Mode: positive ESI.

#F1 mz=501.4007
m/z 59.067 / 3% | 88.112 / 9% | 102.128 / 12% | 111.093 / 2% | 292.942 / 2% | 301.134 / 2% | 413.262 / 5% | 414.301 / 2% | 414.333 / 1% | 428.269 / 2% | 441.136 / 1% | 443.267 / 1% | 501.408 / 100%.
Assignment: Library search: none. Formula: undetermined. Fragments with one fitting formula: 102.128 C6H16N+, 88.112 C5H14N+. RT 695 s.

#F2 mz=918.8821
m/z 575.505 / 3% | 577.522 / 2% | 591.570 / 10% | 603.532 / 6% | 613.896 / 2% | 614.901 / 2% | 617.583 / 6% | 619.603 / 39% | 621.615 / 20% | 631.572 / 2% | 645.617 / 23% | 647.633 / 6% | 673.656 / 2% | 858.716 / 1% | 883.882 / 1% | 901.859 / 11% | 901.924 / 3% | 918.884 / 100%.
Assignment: Tentative composition C59H116NO5+. RT 685 s.
Peaks:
- 918.884 precursor
- 901.859 C59H113O5+ loss of NH3
- 647.633 C43H83O3+
- 645.617 C43H81O3+
- 621.615 C41H81O3+
- 619.603 C41H79O3+
- 617.583 C41H77O3+
- 591.570 C39H75O3+

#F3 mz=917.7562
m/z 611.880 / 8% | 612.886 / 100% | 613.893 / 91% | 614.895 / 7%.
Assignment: Ion formula C58H102NaO6+; adduct and structure open. This ion alone may not settle the call. Much of the strong signal is not assigned to this ion. RT 621 s.

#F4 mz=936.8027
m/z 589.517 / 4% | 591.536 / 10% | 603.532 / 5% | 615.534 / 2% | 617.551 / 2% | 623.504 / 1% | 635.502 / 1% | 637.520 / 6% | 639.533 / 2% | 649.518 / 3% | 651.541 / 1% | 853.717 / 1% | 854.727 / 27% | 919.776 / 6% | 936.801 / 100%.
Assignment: Ion formula C60H106NO6+; adduct and structure open. Class: Glycerolipids. Estimated probability 0.99. RT 619 s.
Peaks:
- 936.801 precursor
- 919.776 C60H103O6+ loss of NH3
- 649.518 C43H69O4+
- 639.533 C42H71O4+
- 637.520 C42H69O4+
- 617.551 C40H73O4+
- 615.534 C40H71O4+
- 603.532 C39H71O4+
- 589.517 C38H69O4+

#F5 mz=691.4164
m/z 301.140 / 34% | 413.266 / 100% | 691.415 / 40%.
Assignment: Tentative composition C40H60NaO8+. Estimated probability 0.67. RT 709 s.
Peaks:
- 691.415 precursor
- 301.140 C16H22NaO4+

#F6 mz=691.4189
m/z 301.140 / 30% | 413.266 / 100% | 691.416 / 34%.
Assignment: Tentative composition C40H60NaO8+. This scan alone may not settle the call. Estimated probability 0.87. RT 659 s.
Peaks:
- 691.416 precursor
- 301.140 C16H22NaO4+

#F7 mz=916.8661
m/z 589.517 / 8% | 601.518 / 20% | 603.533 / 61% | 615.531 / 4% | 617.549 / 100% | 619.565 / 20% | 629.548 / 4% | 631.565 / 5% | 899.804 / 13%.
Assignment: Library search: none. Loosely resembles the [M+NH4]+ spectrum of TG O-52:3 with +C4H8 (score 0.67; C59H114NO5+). Formula: undetermined. RT 640 s.

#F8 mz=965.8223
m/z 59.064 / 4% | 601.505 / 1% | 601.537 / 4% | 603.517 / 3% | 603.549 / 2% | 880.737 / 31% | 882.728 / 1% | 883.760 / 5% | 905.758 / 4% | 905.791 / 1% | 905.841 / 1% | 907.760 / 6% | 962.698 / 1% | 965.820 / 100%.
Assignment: Tentative composition C61H109N2O6+. This ion alone may not settle the call. Estimated probability 0.78. RT 621 s.
Peaks:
- 965.820 precursor
- 907.760 C58H101NO6+•
- 905.791 C60H105O5+ loss of CH4N2O
- 905.758 C59H101O6+ loss of C2H8N2
- 883.760 C59H99N2O3+ loss of C2H10O3
- 880.737 C56H98NO6+ loss of C5H11N
- 603.549 C43H71O+
- 601.537 C36H73O6+

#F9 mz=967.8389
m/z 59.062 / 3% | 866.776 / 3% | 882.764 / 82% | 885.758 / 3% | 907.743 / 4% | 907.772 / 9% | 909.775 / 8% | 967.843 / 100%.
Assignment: Tentative composition C61H111N2O6+. This ion alone may not settle the call. Estimated probability 0.73. RT 632 s.
Peaks:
- 967.843 precursor
- 909.775 C58H103NO6+•
- 907.772 C59H103O6+ loss of C2H8N2
- 882.764 C60H100NO3+ loss of CH11NO3

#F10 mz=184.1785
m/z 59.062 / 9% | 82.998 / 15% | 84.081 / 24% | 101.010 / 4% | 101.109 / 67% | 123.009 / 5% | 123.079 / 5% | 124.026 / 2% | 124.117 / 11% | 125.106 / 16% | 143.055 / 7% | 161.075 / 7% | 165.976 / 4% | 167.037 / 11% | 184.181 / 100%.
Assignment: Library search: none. Formula: undetermined. Precursor loses C3H9N to 125.106. RT 673 s.

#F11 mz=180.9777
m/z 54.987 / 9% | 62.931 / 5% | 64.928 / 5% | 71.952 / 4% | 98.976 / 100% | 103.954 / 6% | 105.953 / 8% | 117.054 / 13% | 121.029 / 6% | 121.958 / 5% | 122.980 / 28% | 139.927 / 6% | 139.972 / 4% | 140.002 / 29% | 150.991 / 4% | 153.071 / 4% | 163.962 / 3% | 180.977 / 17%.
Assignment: Likely inorganic or metal-containing ion. Estimated probability 0.80. RT 681 s.

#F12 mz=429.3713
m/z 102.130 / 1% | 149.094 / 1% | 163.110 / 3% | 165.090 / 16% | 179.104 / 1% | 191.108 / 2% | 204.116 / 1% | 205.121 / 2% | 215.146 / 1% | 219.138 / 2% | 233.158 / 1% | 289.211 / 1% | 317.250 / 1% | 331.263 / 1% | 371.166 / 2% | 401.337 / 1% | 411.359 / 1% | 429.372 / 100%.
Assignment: Ion formula C29H49O2+; adduct and structure open. This scan alone may not settle the call. Estimated probability 0.93. RT 694 s.
Peaks:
- 429.372 precursor
- 411.359 C29H47O+ loss of H2O
- 331.263 C22H35O2+ loss of C7H14
- 219.138 C14H19O2+
- 205.121 C13H17O2+
- 165.090 C10H13O2+
- 163.110 C11H15O+
Candidates, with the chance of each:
- Cc1c(C)c2c(c(C)c1O)C=CC(C)(CCCC(C)CCCC(C)CCCC(C)C)O2 as [M+H]+ 0.10
- Tocopherylquinone, CC1=C(C)C(=O)C(CCC(C)(O)CCCC(C)CCCC(C)CCCC(C)C)=C(C)C1=O as [M+H-H2O]+ 0.07
- Cc1c(C)c2c(c(C)c1O)CCC(C)(CCCC(C)CCCC(C)CCCC(C)(C)O)O2 as [M+H-H2O]+ 0.03
- 13-hydroxy-alpha-tocopherol, Cc1c(C)c2c(c(C)c1O)CCC(C)(CCCC(C)CCCC(C)CCCC(C)CO)O2 as [M+H-H2O]+ 0.03
- none of these 0.77

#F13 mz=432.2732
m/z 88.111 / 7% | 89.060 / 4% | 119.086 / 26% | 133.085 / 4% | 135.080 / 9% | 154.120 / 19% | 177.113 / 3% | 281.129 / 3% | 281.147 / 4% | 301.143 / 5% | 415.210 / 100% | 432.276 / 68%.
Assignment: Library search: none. Formula: undetermined. Fragments with one fitting formula: 119.086 C9H11+, 88.111 C5H14N+. RT 748 s.

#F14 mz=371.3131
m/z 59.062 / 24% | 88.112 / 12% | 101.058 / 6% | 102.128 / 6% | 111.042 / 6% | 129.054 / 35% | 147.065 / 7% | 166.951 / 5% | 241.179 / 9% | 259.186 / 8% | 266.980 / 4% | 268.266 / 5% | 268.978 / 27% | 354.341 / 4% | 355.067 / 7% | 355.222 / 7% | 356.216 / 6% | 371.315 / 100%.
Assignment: Ion formula C22H43O4+; adduct and structure open. This scan alone may not settle the call. RT 731 s.

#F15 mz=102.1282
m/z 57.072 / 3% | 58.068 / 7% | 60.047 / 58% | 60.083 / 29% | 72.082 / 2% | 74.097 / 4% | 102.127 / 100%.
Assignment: Tentative composition C6H16N+. RT 675 s.

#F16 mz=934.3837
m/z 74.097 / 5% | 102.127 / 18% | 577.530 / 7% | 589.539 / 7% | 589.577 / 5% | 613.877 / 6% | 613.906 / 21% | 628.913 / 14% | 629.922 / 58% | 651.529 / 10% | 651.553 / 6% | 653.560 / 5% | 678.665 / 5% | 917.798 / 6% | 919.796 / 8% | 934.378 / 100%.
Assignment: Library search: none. Formula: undetermined. Fragments with one fitting formula: 102.127 C6H16N+, 74.097 C4H12N+. RT 634 s.

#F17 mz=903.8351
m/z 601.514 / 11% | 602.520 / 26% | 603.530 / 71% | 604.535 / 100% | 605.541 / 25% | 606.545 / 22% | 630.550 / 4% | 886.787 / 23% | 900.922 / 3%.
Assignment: Tentative composition C58H111O6+. This ion alone may not settle the call. RT 627 s.

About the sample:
Method: positive mode
Run type: pooled QC
Title: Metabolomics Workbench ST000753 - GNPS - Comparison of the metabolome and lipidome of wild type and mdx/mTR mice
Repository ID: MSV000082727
